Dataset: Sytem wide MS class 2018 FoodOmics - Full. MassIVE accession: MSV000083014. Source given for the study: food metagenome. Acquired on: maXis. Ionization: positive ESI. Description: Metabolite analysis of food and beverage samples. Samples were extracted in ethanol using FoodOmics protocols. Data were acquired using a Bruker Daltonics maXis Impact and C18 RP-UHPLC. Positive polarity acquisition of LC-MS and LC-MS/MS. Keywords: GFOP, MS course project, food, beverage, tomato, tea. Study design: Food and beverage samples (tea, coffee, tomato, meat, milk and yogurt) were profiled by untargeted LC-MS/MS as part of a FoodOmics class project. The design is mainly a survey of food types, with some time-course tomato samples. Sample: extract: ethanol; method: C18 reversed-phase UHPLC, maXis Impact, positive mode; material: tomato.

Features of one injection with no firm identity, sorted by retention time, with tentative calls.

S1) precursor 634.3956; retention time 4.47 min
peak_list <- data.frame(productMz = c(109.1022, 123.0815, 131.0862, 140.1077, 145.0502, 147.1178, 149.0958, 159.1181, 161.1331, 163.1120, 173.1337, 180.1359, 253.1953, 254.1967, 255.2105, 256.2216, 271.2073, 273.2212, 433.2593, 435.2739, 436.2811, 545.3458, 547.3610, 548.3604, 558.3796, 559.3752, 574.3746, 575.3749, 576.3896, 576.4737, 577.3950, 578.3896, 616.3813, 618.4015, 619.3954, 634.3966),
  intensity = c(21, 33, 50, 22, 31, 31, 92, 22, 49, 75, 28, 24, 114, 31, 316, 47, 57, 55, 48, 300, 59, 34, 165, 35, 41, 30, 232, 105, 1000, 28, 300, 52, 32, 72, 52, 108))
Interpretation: Ion C35H56NO9+, likely [M+H]+ of C35H55NO9; structure open.
Chance of each structure for C35H55NO9 [M+H]+: CC(=O)OC1CC(C)CNC12OC1CC3C4CC=C5CC(OC6OC(CO)C(O)C(O)C6O)CCC5(C)C4CCC3(C)C1C2C (in silico) 15% | none of these 85%
Fragment ions: 131.0862 C10H11+ | 149.0958 C10H13O+ | 161.1331 C12H17+ | 163.1120 C11H15O+ | 253.1953 C19H25+ | 255.2105 C19H27+ | 273.2212 C19H29O+ | 433.2593 C25H37O6+ | 435.2739 C25H39O6+ | 558.3796 C33H52NO6+ loss of C2H4O3 | 574.3746 C33H52NO7+ loss of C2H4O2 | 576.3896 C33H54NO7+ loss of C2H2O2 | 634.3966 C35H56NO9+ (precursor)

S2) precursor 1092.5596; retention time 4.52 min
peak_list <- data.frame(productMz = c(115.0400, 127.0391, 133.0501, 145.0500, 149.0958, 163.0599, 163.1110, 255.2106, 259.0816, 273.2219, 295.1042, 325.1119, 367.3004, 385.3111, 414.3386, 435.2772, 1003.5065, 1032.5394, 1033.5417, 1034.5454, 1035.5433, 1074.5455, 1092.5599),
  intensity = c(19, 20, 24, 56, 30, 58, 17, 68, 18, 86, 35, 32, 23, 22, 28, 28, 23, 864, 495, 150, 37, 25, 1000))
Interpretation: Ion formula probably C52H86NO23+.
Chance of each structure for C52H85NO23 [M+H]+: CC(=O)OC1CC(C)CNC12OC1CC3C4CCC5CC(OC6OC(CO)C(OC7OC(CO)C(O)C(OC8OCC(O)C(O)C8O)C7OC7OC(CO)C(O)C(O)C7O)C(O)C6O)CCC5(C)C4CCC3(C)C1C2C 40% | none of these 60%
Fragment ions: 145.0500 C6H9O4+ | 163.0599 C6H11O5+ | 255.2106 C19H27+ | 273.2219 C19H29O+ | 1032.5394 C50H82NO21+ loss of C2H4O2 | 1092.5599 C52H86NO23+ (precursor)

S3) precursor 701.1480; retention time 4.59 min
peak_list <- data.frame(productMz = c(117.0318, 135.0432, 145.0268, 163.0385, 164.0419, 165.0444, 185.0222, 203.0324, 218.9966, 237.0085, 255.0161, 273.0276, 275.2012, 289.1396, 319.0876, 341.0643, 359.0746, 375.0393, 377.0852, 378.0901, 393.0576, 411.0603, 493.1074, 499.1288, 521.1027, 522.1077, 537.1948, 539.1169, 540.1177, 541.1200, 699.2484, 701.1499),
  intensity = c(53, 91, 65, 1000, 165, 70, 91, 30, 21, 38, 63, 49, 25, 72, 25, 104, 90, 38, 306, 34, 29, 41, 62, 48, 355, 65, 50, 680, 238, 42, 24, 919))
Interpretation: Tentatively 3,4,5-tricaffeoylquinic acid, O=C(C=Cc1ccc(O)c(O)c1)OC1CC(O)(C(=O)O)CC(OC(=O)C=Cc2ccc(O)c(O)c2)C1OC(=O)C=Cc1ccc(O)c(O)c1 (C34H30O15, [M+Na]+). Likely class: Organooxygen compounds.
Chance of each structure for C34H30O15 [M+Na]+: 3,4,5-tricaffeoylquinic acid, O=C(C=Cc1ccc(O)c(O)c1)OC1CC(O)(C(=O)O)CC(OC(=O)C=Cc2ccc(O)c(O)c2)C1OC(=O)C=Cc1ccc(O)c(O)c1 52% | 1,3,5-Tricaffeoylquinic acid, O=C(C=Cc1ccc(O)c(O)c1)OC1CC(OC(=O)C=Cc2ccc(O)c(O)c2)(C(=O)O)CC(OC(=O)C=Cc2ccc(O)c(O)c2)C1O 11% | O=C(C=Cc1ccc(O)c(O)c1)OC1CC(OC(=O)C=Cc2ccc(O)c(O)c2)(C(=O)O)CC(O)C1OC(=O)C=Cc1ccc(O)c(O)c1 5% | O=C(C=Cc1ccc(O)c(O)c1)OC1CCC(O)(C(=O)O)C(OC(=O)C=Cc2ccc(O)c(O)c2)C1OC(=O)C=Cc1ccc(O)c(O)c1 5% | none of these 27%
Fragment ions: 117.0318 C6H6NaO+ | 135.0432 C8H7O2+ | 145.0268 C7H6NaO2+ | 163.0385 C9H7O3+ | 341.0643 C16H14NaO7+ | 359.0746 C16H16NaO8+ | 377.0852 C16H18NaO9+ | 493.1074 C33H17O5+ | 539.1169 C25H24NaO12+ | 701.1499 C34H30NaO15+ (precursor)

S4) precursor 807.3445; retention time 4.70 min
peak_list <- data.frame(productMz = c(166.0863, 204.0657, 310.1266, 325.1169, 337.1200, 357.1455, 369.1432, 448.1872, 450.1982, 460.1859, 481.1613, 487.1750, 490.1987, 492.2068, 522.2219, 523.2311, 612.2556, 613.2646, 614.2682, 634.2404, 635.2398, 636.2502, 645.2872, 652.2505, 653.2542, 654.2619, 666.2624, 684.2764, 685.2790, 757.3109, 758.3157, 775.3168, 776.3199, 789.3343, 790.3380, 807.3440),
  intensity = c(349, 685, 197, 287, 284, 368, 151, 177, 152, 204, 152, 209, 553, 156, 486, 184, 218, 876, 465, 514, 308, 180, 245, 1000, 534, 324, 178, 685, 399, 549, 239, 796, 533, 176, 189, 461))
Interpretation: [M+H]+ of C41H50N4O13; a weak lead is C=CC1=C(C)C(Cc2[nH]c(C3c4[nH]c(Cc5[nH]c(C=O)c(C)c5CCOC5OC(CO)C(O)C(O)C5O)c(C)c4C(=O)C3C(=O)OC)c(CCC(=O)O)c2C)NC1=O or something close to it. Likely class: Tetrapyrroles and derivatives.
Chance of each structure for C41H50N4O13 [M+H]+: C=CC1=C(C)C(Cc2[nH]c(C3c4[nH]c(Cc5[nH]c(C=O)c(C)c5CCOC5OC(CO)C(O)C(O)C5O)c(C)c4C(=O)C3C(=O)OC)c(CCC(=O)O)c2C)NC1=O 58% | none of these 42%
Fragment ions: 166.0863 C9H12NO2+ | 204.0657 C11H10NO3+ | 337.1200 C7H21N4O11+ | 357.1455 C19H21N2O5+ | 448.1872 C25H26N3O5+ | 450.1982 C19H32NO11+ | 460.1859 C26H26N3O5+ | 481.1613 C25H25N2O8+ | 487.1750 C29H27O7+ | 492.2068 C21H34NO12+ | 522.2219 C25H34N2O10+• | 523.2311 C28H33N3O7+• | 612.2556 C31H38N3O10+ | 634.2404 C33H36N3O10+ | 652.2505 C33H38N3O11+ | 684.2764 C34H42N3O12+ | 775.3168 C40H47N4O12+ loss of CH4O | 789.3343 C41H49N4O12+ loss of H2O | 807.3440 C41H51N4O13+ (precursor)

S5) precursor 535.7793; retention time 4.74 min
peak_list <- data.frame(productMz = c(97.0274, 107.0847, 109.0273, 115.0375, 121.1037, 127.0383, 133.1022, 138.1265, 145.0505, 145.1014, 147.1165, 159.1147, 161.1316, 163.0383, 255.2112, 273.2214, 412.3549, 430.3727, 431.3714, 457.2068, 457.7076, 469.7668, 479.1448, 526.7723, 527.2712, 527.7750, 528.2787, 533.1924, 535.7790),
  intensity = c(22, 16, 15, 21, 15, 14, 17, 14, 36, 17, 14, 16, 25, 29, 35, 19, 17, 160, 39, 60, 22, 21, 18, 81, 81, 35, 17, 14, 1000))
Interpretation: Low-mass fragments fit 147.1165 C11H15+, 145.1014 C11H13+, 145.0505 C7H5N4+.

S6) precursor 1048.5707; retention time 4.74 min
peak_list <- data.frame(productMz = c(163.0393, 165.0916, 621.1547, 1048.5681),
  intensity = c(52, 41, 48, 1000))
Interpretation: Ion formula probably C51H86NO21+. This scan alone may not settle the call.
Fragment ions: 163.0393 C9H7O3+ | 165.0916 C10H13O2+ | 621.1547 C24H31NO18+• | 1048.5681 C51H86NO21+ (precursor)

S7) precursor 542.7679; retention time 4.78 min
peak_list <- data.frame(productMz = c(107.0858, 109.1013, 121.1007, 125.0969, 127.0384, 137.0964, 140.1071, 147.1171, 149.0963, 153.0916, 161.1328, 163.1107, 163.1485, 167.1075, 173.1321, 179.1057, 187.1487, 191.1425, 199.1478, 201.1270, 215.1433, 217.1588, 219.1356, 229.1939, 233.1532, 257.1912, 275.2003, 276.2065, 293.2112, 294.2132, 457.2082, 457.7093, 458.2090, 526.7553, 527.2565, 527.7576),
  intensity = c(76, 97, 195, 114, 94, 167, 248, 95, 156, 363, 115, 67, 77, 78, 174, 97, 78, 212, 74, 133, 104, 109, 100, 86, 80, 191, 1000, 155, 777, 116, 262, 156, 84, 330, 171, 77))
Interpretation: Low-mass fragments fit 173.1321 C13H17+, 163.1485 C12H19+, 161.1328 C12H17+, 153.0916 C9H13O2+, 149.0963 C10H13O+, 147.1171 C11H15+, 140.1071 C8H14NO+, 137.0964 C9H13O+, 109.1013 C8H13+, 107.0858 C8H11+.

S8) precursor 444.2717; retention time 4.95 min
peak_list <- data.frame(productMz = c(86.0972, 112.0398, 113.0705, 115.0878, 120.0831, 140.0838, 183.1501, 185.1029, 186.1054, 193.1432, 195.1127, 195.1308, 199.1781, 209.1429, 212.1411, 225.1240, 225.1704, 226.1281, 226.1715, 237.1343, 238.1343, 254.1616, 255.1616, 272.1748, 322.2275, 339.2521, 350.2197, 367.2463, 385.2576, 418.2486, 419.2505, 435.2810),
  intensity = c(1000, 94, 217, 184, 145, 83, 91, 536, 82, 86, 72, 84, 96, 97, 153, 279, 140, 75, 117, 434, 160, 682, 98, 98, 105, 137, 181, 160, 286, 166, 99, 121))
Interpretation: Low-mass fragments fit 113.0705 C5H9N2O+, 112.0398 C5H6NO2+.

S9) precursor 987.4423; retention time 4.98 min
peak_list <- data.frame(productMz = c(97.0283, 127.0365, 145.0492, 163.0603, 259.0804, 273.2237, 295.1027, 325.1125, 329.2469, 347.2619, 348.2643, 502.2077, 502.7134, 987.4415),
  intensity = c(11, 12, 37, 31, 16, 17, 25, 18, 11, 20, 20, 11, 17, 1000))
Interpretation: Ion C45H72NaO22+, likely [M+Na]+ of C45H72O22; structure open. This ion alone may not settle the call.
Fragment ions: 97.0283 C5H5O2+ | 127.0365 C4H8NaO3+ | 145.0492 C6H9O4+ | 163.0603 C6H11O5+ | 259.0804 C11H15O7+ | 295.1027 C11H19O9+ | 325.1125 C12H21O10+ | 329.2469 C22H33O2+ | 987.4415 C45H72NaO22+ (precursor)

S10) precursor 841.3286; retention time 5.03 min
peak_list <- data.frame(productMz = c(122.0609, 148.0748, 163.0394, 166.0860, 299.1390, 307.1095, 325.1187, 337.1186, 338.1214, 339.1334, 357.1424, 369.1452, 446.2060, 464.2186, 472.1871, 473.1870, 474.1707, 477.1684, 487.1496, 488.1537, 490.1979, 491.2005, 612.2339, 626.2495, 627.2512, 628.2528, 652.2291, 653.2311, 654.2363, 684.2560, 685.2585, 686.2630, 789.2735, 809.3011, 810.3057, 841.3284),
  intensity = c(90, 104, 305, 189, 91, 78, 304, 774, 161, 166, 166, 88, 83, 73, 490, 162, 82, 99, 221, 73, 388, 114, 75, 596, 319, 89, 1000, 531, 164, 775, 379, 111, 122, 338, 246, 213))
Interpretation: Ion formula probably C44H49N4O13+.
Fragment ions: 122.0609 C7H8NO+ | 163.0394 C9H7O3+ | 166.0860 C9H12NO2+ | 299.1390 C17H19N2O3+ | 307.1095 C6H19N4O10+ | 325.1187 C18H17N2O4+ | 337.1186 C19H17N2O4+ | 339.1334 C19H19N2O4+ | 357.1424 C16H23NO8+• | 369.1452 C20H21N2O5+ | 464.2186 C26H30N3O5+ | 472.1871 C27H26N3O5+ | 487.1496 C27H23N2O7+ | 490.1979 C27H28N3O6+ | 612.2339 C34H34N3O8+ | 626.2495 C35H36N3O8+ | 627.2512 C27H39N4O13+ | 652.2291 C36H34N3O9+ | 684.2560 C37H38N3O10+ | 809.3011 C43H45N4O12+ loss of CH4O | 841.3284 C44H49N4O13+ (precursor)

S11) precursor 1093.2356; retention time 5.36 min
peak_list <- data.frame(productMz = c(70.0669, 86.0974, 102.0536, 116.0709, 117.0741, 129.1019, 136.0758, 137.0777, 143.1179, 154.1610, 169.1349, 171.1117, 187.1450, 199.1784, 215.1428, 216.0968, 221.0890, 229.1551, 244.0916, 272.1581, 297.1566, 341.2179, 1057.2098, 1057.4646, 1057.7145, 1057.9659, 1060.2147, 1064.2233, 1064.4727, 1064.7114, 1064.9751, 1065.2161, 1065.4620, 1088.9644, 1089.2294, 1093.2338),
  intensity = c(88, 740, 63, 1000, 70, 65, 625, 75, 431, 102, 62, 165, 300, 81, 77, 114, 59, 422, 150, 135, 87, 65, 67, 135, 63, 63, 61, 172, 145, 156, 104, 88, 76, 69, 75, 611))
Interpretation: Low-mass fragments fit 143.1179 C7H15N2O+, 136.0758 C8H10NO+, 129.1019 C6H13N2O+, 116.0709 C5H10NO2+. Commonly read as 136.0758 (tyrosine immonium), though other structures fit.

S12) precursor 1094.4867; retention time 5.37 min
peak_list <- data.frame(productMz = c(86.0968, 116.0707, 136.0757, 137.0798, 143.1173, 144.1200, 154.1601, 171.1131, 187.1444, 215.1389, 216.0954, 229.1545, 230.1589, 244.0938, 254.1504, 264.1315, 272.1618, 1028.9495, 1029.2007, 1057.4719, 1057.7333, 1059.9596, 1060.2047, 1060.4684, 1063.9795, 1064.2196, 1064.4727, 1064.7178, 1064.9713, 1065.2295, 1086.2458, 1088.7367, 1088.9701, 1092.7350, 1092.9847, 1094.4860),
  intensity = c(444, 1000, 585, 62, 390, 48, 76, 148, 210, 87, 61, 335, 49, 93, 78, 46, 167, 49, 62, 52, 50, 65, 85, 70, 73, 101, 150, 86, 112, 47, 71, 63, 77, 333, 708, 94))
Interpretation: Low-mass fragments fit 171.1131 C8H15N2O2+, 136.0757 C8H10NO+, 116.0707 C5H10NO2+, 86.0968 C5H12N+. Commonly read as 136.0757 (tyrosine immonium), 86.0968 (leucine or isoleucine immonium), though other structures fit.

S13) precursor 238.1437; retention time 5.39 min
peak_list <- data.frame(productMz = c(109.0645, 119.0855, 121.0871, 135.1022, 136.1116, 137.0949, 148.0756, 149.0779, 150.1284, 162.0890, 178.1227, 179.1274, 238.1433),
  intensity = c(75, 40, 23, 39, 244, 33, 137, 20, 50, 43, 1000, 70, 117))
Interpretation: Ion C13H20NO3+, likely [M+H]+ of C13H19NO3; structure open.
Fragment ions: 109.0645 C7H9O+ | 119.0855 C9H11+ | 136.1116 C9H14N+ | 148.0756 C9H10NO+ loss of C4H10O2 | 150.1284 C10H16N+ loss of C3H4O3 | 178.1227 C11H16NO+ loss of C2H4O2 | 238.1433 C13H20NO3+ (precursor)

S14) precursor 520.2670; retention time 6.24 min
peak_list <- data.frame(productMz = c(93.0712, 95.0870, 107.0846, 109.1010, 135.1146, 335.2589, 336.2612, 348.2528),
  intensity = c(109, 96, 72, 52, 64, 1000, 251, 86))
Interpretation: A weak lead: LPS 18:3, C24H42NO9P, [M+H]+. This scan alone may not settle the call.
Fragment ions: 107.0846 C8H11+ | 109.1010 C8H13+ | 335.2589 C21H35O3+ | 348.2528 C21H34NO3+

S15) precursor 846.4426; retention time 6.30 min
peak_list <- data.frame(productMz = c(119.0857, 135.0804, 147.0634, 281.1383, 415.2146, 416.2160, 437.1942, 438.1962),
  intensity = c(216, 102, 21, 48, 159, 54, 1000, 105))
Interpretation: Low-mass fragments fit 135.0804 C9H11O+, 119.0857 C9H11+.

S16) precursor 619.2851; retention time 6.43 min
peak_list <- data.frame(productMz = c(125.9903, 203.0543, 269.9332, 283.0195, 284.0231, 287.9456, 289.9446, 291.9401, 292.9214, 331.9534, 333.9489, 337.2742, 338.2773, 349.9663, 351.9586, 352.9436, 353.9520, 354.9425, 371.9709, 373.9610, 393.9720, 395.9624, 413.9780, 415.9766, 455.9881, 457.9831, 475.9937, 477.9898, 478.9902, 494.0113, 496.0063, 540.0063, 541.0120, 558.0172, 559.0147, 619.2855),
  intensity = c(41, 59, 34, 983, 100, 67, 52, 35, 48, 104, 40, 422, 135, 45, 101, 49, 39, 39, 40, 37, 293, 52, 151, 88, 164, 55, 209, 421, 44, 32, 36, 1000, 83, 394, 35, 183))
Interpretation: Ion formula probably C27H49NaO12P+. Much of the strong signal is not assigned to this ion.
